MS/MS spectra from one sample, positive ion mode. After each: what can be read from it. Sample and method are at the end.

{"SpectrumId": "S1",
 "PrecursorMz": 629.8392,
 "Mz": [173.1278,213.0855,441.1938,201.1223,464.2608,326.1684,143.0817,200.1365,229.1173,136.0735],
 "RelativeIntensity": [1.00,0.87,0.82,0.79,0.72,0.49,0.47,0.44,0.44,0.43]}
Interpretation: No confident match or formula. Elutes at 4.9 min.

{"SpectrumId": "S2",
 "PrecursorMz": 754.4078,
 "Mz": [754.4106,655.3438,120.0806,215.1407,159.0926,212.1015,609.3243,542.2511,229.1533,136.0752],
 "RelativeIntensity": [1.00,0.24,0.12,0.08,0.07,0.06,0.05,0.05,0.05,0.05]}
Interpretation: Likely formula C36H57N7O9 ([M+Na]+, ion C36H57N7NaO9+). Another ion of the same compound would help confirm this. Elutes at 4.9 min.
Assigned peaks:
m/z 754.4106 precursor
m/z 215.1407 C13H20NaO+
m/z 159.0926 C10H11N2+
m/z 136.0752 C8H10NO+
m/z 120.0806 C8H10N+

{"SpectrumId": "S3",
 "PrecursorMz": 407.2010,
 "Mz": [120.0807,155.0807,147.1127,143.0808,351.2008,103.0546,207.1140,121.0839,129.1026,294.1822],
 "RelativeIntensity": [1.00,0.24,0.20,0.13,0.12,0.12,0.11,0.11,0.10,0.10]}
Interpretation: Fragments with one fitting formula: 143.0808 C6H11N2O2+, 129.1026 C6H13N2O+, 120.0807 C8H10N+, 103.0546 C8H7+. Possible markers: 120.0807 (phenylalanine immonium). Elutes at 4.2 min.

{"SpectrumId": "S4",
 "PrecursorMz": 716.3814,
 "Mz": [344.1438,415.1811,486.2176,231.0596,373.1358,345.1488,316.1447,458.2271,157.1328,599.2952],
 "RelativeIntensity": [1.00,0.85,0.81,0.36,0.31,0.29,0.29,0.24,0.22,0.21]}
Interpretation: No annotation. Elutes at 4.5 min.

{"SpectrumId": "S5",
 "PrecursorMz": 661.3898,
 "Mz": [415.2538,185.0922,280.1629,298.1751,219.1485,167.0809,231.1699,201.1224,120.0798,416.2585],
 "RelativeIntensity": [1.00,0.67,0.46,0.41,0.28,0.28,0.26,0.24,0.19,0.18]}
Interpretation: Likely formula C33H52N6O8 ([M+H]+, ion C33H53N6O8+). Elutes at 4.8 min.
Assigned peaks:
m/z 415.2538 C19H35N4O6+
m/z 298.1751 C14H24N3O4+
m/z 231.1699 C11H23N2O3+
m/z 219.1485 C13H19N2O+
m/z 201.1224 C9H17N2O3+
m/z 185.0922 C8H13N2O3+
m/z 167.0809 C8H11N2O2+
m/z 120.0798 C8H10N+
Candidates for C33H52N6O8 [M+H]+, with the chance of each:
CC(C)CC(NC(=O)C(CO)NC(=O)C1CCCN1C(=O)C(Cc1ccccc1)NC(=O)C(N)C(C)C)C(=O)NC(C(=O)O)C(C)C (in silico) (0.12)
other (0.88)

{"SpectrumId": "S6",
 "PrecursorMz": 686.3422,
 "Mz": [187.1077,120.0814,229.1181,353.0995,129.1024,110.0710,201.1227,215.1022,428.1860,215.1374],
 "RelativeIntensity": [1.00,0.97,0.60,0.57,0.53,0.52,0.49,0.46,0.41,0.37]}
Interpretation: Fragments with one fitting formula: 120.0814 C8H10N+. Possible markers: 120.0814 (phenylalanine immonium). Elutes at 4.6 min.

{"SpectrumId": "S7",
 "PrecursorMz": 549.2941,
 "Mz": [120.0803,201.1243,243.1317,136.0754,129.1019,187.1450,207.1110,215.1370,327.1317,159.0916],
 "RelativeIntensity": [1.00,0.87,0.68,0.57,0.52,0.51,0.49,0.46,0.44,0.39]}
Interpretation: Fragments with one fitting formula: 120.0803 C8H10N+. Possible markers: 120.0803 (phenylalanine immonium). Elutes at 4.3 min.

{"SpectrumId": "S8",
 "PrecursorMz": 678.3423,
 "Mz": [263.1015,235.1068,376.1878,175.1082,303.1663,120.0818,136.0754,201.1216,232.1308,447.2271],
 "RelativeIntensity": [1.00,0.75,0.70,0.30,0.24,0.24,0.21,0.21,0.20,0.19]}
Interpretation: Fragments with one fitting formula: 120.0818 C8H10N+. Possible markers: 120.0818 (phenylalanine immonium). Elutes at 4.3 min.

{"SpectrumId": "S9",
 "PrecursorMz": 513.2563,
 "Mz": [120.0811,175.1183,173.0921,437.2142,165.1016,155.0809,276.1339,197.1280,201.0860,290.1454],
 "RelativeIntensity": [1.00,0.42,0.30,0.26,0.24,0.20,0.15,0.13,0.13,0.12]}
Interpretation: Fragments with one fitting formula: 120.0811 C8H10N+. Possible markers: 120.0811 (phenylalanine immonium). Elutes at 4.4 min.

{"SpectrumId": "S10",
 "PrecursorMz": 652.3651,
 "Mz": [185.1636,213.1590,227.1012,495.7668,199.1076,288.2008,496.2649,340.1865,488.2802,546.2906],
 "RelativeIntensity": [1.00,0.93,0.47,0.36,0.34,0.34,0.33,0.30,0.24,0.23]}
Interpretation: Unassigned. Elutes at 4.6 min.

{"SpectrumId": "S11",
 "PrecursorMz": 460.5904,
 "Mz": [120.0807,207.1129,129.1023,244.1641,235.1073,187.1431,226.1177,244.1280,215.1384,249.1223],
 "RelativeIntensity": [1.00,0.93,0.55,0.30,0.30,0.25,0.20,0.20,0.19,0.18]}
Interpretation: Fragments with one fitting formula: 120.0807 C8H10N+. Possible markers: 120.0807 (phenylalanine immonium). Elutes at 4.6 min.

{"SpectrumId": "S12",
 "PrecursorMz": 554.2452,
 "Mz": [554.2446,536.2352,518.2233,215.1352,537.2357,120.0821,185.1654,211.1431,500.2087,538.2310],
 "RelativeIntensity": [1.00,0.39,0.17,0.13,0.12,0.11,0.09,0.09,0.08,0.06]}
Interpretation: Neutral losses: H2O to 536.2352, 2 H2O to 518.2233. Elutes at 5.1 min.

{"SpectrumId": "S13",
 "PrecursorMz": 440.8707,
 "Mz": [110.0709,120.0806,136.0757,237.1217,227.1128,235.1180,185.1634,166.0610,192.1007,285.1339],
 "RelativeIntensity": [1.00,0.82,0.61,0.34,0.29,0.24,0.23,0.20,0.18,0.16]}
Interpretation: Fragments with one fitting formula: 120.0806 C8H10N+. Possible markers: 120.0806 (phenylalanine immonium). Elutes at 4.3 min.

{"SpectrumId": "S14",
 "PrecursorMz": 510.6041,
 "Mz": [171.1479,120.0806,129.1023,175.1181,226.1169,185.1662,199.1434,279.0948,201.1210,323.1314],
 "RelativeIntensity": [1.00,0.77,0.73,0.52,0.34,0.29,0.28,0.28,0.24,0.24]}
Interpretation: Fragments with one fitting formula: 120.0806 C8H10N+. Possible markers: 120.0806 (phenylalanine immonium). Elutes at 4.8 min.

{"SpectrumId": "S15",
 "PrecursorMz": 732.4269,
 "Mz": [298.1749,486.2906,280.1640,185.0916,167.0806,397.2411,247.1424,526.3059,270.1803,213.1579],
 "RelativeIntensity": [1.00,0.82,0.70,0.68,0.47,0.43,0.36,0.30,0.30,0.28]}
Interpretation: Ion formula probably C36H58N7O9+. Elutes at 4.8 min.
Assigned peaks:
m/z 526.3059 C33H40N3O3+
m/z 298.1749 C14H24N3O4+
m/z 270.1803 C13H24N3O3+
m/z 185.0916 C8H13N2O3+
m/z 167.0806 C8H11N2O2+

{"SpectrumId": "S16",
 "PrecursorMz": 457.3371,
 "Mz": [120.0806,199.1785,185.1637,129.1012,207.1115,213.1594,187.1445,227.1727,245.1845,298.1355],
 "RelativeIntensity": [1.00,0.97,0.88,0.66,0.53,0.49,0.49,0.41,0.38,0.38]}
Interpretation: Fragments with one fitting formula: 120.0806 C8H10N+. Possible markers: 120.0806 (phenylalanine immonium). Elutes at 4.7 min.

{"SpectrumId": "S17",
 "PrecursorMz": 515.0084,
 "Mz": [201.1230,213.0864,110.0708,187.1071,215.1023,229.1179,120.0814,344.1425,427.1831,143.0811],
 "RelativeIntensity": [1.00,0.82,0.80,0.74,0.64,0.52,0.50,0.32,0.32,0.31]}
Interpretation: Fragments with one fitting formula: 143.0811 C6H11N2O2+, 120.0814 C8H10N+. Possible markers: 120.0814 (phenylalanine immonium). Elutes at 4.6 min.

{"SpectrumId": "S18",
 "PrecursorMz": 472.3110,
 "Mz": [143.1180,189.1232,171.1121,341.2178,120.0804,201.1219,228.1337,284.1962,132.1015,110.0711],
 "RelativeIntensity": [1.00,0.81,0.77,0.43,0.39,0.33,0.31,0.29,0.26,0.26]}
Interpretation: Fragments with one fitting formula: 120.0804 C8H10N+. Possible markers: 120.0804 (phenylalanine immonium). Elutes at 4.5 min.

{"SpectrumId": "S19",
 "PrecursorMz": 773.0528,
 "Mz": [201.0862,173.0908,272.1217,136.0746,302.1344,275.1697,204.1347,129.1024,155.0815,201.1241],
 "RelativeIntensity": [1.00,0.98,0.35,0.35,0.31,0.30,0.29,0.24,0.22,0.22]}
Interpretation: Unknown. Elutes at 4.6 min.

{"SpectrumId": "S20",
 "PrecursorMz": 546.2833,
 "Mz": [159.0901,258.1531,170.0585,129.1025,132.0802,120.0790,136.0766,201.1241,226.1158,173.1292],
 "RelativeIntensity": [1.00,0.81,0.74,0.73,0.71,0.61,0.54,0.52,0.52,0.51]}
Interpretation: Fragments with one fitting formula: 136.0766 C8H10NO+, 132.0802 C9H10N+. Possible markers: 136.0766 (tyrosine immonium). Elutes at 4.8 min.

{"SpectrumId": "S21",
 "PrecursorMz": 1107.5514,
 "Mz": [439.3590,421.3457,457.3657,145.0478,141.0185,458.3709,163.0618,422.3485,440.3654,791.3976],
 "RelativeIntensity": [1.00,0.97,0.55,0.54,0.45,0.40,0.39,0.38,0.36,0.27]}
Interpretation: [M+H]+ of C53H86O24; probably Soyasaponin A2, CC1(C)CC2C3=CCC4C5(C)CCC(OC6OC(C(=O)O)C(O)C(O)C6OC6OC(CO)C(O)C(O)C6O)C(C)(CO)C5CCC4(C)C3(C)CCC2(C)C(OC2OCC(O)C(OC3OC(CO)C(O)C(O)C3O)C2O)C1O or a near isomer. Elutes at 4.8 min.
Assigned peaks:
m/z 457.3657 C30H49O3+
m/z 440.3654 C30H48O2+•
m/z 439.3590 C30H47O2+
m/z 421.3457 C30H45O+
m/z 141.0185 C6H5O4+
Candidates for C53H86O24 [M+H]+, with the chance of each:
Soyasaponin A2, CC1(C)CC2C3=CCC4C5(C)CCC(OC6OC(C(=O)O)C(O)C(O)C6OC6OC(CO)C(O)C(O)C6O)C(C)(CO)C5CCC4(C)C3(C)CCC2(C)C(OC2OCC(O)C(OC3OC(CO)C(O)C(O)C3O)C2O)C1O (0.48)
CC1(C)CC2C3=CCC4C5(C)CCC(OC6OC(C(=O)O)C(O)C(O)C6OC6OC(CO)C(O)C(O)C6O)C(C)(CO)C5CCC4(C)C3(C)CCC2(C)C(OC2OCC(O)C(O)C2OC2OC(CO)C(O)C(O)C2O)C1O (0.12)
CC1(C)CC2C3=CCC4C5(C)CCC(OC6OC(C(=O)O)C(O)C(O)C6OC6OC(CO)C(O)C(O)C6OC6OC(CO)C(O)C(O)C6O)C(C)(CO)C5CCC4(C)C3(C)CCC2(C)C(OC2OCC(O)C(O)C2O)C1O (0.05)
other (0.35)

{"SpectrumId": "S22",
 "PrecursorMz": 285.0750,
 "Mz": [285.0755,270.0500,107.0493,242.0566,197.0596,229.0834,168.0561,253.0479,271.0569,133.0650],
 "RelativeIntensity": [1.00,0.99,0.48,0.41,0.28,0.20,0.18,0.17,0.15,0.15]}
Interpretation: Likely formula C16H12O5 ([M+H]+, ion C16H13O5+). Elutes at 5.0 min.

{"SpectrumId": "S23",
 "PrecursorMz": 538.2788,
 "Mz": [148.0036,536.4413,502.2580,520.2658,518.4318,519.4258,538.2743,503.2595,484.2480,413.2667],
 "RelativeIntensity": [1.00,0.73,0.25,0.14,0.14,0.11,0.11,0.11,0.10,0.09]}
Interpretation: Likely formula C26H45NO7S ([M+Na]+, ion C26H45NNaO7S+). Class: Steroids and steroid derivatives. Elutes at 5.2 min.

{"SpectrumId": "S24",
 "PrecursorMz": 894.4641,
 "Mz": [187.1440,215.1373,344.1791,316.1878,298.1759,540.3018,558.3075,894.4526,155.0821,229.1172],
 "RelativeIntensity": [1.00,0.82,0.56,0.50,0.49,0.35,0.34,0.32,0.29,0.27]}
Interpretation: Ion formula probably C44H62N9O11+. What was isolated is the M+2 isotope of that ion. Elutes at 4.4 min.

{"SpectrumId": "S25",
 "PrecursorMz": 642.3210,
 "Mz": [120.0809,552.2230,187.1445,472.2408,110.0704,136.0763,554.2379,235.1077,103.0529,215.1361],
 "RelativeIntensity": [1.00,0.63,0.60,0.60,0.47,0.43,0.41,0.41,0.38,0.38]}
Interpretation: Fragments with one fitting formula: 136.0763 C8H10NO+, 120.0809 C8H10N+. Possible markers: 136.0763 (tyrosine immonium), 120.0809 (phenylalanine immonium). Elutes at 5.2 min.

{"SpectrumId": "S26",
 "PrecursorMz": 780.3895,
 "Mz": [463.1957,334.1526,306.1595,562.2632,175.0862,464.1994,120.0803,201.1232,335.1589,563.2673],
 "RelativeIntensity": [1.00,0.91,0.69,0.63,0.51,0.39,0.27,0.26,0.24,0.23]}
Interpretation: Fragments with one fitting formula: 120.0803 C8H10N+. Possible markers: 120.0803 (phenylalanine immonium). Elutes at 4.8 min.

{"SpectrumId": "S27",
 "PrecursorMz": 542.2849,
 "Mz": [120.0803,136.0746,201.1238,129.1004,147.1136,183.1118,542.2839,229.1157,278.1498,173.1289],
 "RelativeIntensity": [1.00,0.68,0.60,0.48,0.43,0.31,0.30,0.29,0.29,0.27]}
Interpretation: Fragments with one fitting formula: 120.0803 C8H10N+. Possible markers: 120.0803 (phenylalanine immonium). Elutes at 4.9 min.

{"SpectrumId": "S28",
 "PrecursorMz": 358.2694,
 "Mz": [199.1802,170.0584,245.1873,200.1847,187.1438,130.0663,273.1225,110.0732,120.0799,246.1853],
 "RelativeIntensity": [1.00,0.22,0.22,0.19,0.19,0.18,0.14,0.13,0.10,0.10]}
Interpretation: Likely formula C18H35N3O4 ([M+H]+, ion C18H36N3O4+). This scan alone may not settle the call. Elutes at 4.4 min.
Assigned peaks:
m/z 246.1853 C16H24NO+
m/z 245.1873 C12H25N2O3+
m/z 199.1802 C11H23N2O+
m/z 187.1438 C9H19N2O2+
m/z 170.0584 C8H10O4+•
m/z 120.0799 C8H10N+
Candidates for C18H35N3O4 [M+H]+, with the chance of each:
Leu-leu-leu, CC(C)CC(N)C(=O)NC(CC(C)C)C(=O)NC(CC(C)C)C(=O)O (0.19)
Leu-Ile-Ile, CCC(C)C(NC(=O)C(NC(=O)C(N)CC(C)C)C(C)CC)C(=O)O (0.15)
Ile-Ile-Ile, CCC(C)C(N)C(=O)NC(C(=O)NC(C(=O)O)C(C)CC)C(C)CC (0.10)
Leu-Leu-Ile, CCC(C)C(NC(=O)C(CC(C)C)NC(=O)C(N)CC(C)C)C(=O)O (0.06)
Ile-Ile-Leu, CCC(C)C(N)C(=O)NC(C(=O)NC(CC(C)C)C(=O)O)C(C)CC (0.04)
other (0.46)

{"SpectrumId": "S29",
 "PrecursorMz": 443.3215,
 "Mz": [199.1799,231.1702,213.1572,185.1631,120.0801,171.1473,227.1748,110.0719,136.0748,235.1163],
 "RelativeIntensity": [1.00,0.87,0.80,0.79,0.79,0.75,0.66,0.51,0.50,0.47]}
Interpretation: Likely formula C22H42N4O5 ([M+H]+, ion C22H43N4O5+). This scan alone may not settle the call. Elutes at 4.3 min.
Assigned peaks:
m/z 231.1702 C11H23N2O3+
m/z 227.1748 C12H23N2O2+
m/z 199.1799 C11H23N2O+
m/z 136.0748 C8H10NO+
m/z 120.0801 C8H10N+
m/z 110.0719 C5H8N3+

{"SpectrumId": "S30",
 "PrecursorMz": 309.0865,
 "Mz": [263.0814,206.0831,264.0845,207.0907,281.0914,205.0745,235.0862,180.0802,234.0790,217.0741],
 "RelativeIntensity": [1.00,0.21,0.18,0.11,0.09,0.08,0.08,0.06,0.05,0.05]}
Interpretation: [M+H]+ of C17H12N2O4, probably Flazin, O=C(O)c1cc2c([nH]c3ccccc32)c(-c2ccc(CO)o2)n1. Class: Harmala alkaloids. Elutes at 4.9 min.
Assigned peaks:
m/z 281.0914 C16H13N2O3+ (loss of CO)
m/z 263.0814 C16H11N2O2+ (loss of CH2O2)
m/z 235.0862 C15H11N2O+ (loss of C2H2O3)
m/z 207.0907 C14H11N2+
m/z 206.0831 C14H10N2+•
m/z 205.0745 C14H9N2+
m/z 180.0802 C13H10N+
Candidates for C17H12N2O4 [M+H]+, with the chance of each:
Flazin, O=C(O)c1cc2c([nH]c3ccccc32)c(-c2ccc(CO)o2)n1 (0.81)
other (0.19)

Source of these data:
Organism or sample type: Mus musculus
Mass spectrometer: maXis
Preparation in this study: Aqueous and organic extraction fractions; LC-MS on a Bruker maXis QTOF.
Extract: aqueous
Study: Mouse dataset
MassIVE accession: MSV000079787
